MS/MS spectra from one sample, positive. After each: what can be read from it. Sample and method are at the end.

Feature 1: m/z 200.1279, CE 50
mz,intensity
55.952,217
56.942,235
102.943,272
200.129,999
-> Best ion formula, uncertain: C10H18NO3+. The spectrum may be mixed. Retention time: 7.4 min.

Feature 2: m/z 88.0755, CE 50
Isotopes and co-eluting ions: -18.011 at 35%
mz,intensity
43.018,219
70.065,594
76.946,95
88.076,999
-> Fragment formulas: 70.065 C4H8N+, 43.018 C2H3O+. C4H10NO+; most likely C4H9NO as [M+H]+. No structure assigned. Confidence 0.88. Retention time: 7.5 min.
Structure candidates for C4H9NO [M+H]+, most likely first: 2-(1-Aziridinyl)ethanol, OCCN1CC1, p=0.14 | something else, p=0.86

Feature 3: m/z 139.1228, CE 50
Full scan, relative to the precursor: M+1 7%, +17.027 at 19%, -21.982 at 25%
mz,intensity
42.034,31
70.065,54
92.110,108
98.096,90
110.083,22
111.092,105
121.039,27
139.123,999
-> Ion formula C8H15N2+; adduct and structure open. Confidence 1.00. Retention time: 7.4 min.

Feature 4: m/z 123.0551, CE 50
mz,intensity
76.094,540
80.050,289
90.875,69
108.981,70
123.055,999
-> Best ion formula, uncertain: C6H7N2O+. The spectrum may be mixed. Retention time: 7.4 min.

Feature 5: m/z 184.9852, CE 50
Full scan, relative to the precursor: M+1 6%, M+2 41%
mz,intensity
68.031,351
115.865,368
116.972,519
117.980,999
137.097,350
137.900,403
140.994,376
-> Reads as inorganic or metal-containing ion. Confidence 0.65. Retention time: 7.5 min.

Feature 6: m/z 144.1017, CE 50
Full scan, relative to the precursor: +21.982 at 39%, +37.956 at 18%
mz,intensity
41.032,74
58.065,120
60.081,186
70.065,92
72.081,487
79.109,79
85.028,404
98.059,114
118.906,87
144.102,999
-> Main product ions: 98.059 C5H8NO+, 85.028 C4H5O2+, 72.081 C4H10N+, 70.065 C4H8N+, 60.081 C3H10N+, 58.065 C3H8N+. Tentatively 4-(trimethylammonio)but-2-enoate, C[N+](C)(C)CC=CC(=O)O (C7H14NO2, [M]+). Confidence 0.65. Retention time: 7.5 min.
Structure candidates for C7H14NO2 [M]+, most likely first: 4-(trimethylammonio)but-2-enoate, C[N+](C)(C)CC=CC(=O)O, p=0.65 | something else, p=0.35

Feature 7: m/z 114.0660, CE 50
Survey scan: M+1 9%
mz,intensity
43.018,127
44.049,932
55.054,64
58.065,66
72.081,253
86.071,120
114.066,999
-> Fragment formulas: 44.049 C2H6N+, 43.018 C2H3O+. Likely Creatinine, CN1CC(=O)NC1=N (C4H7N3O, [M+H]+). Likely class: Carboxylic acids and derivatives. Confidence 0.87. Retention time: 7.4 min.
Structure candidates for C4H7N3O [M+H]+, most likely first: Creatinine, CN1CC(=O)NC1=N, p=0.87 | something else, p=0.13

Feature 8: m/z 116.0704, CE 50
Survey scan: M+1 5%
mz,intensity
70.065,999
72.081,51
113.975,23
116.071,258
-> Assigned ions: 72.081 C4H10N+, 70.065 C4H8N+. C5H10NO2+; most likely C5H9NO2 as [M+H]+. No structure assigned. Likely class: Carboxylic acids and derivatives. Confidence 0.83. Retention time: 7.5 min.
Structure candidates for C5H9NO2 [M+H]+, most likely first: Proline, O=C(O)C1CCCN1, p=0.37 | something else, p=0.63

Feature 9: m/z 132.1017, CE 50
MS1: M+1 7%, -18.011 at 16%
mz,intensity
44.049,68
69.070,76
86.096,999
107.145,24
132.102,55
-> Likely Leucine, CC(C)CC(N)C(=O)O or a close isomer (C6H13NO2, [M+H]+). Likely class: Carboxylic acids and derivatives. Confidence 0.82. Retention time: 7.5 min.
Structure candidates for C6H13NO2 [M+H]+, most likely first: Leucine, CC(C)CC(N)C(=O)O, p=0.82 | something else, p=0.18

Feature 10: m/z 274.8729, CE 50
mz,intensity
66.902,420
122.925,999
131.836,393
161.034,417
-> Reads as inorganic or metal-containing ion. Confidence 0.65. Retention time: 7.5 min.

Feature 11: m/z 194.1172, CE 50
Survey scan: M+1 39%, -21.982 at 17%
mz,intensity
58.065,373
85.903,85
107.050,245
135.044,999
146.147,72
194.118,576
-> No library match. No confident formula. Losses from the precursor: C3H9N to 135.044. Fragments with one fitting formula: 58.065 C3H8N+. Retention time: 7.5 min.

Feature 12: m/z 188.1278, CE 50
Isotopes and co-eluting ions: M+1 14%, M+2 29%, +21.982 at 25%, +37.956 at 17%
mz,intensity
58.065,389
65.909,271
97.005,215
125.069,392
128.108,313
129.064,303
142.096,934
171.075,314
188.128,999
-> Best ion formula, uncertain: C9H18NO3+. Some main peaks are unassigned, so the spectrum may be mixed. Retention time: 7.5 min.

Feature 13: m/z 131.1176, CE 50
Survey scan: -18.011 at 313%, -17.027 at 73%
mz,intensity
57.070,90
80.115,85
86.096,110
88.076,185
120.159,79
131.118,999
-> Main product ions: 88.076 C4H10NO+, 86.096 C5H12N+, 57.070 C4H9+. C6H15N2O+; most likely C6H14N2O as [M+H]+. No structure assigned. Confidence 0.86. Retention time: 7.4 min.
Structure candidates for C6H14N2O [M+H]+, most likely first: isoleucinamide, CCC(C)C(N)C(N)=O, p=0.10 | CC(C)CC(N)C(N)=O, p=0.06 | something else, p=0.84

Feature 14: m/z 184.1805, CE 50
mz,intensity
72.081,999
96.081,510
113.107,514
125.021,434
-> C10H22N3+; most likely C10H21N3 as [M+H]+. No structure assigned. Confidence 0.79. The spectrum may be mixed. Retention time: 7.4 min.
Structure candidates for C10H21N3 [M+H]+, most likely first: N'-(3,4,5,6-tetrahydro-2H-azepin-7-yl)butane-1,4-diamine, NCCCCNC1=NCCCCC1, p=0.15 | something else, p=0.85

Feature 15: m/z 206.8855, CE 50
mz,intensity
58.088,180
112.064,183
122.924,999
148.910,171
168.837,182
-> Reads as inorganic or metal-containing ion. Confidence 0.65. Retention time: 7.5 min.

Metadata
Organism: Homo sapiens (uninfected)
Acquired on: Thermo Orbitrap Exploris 240
Material: red blood cells
Health: uninfected
Treatment: vehicle (DMSO)
Time: 12 h
Sample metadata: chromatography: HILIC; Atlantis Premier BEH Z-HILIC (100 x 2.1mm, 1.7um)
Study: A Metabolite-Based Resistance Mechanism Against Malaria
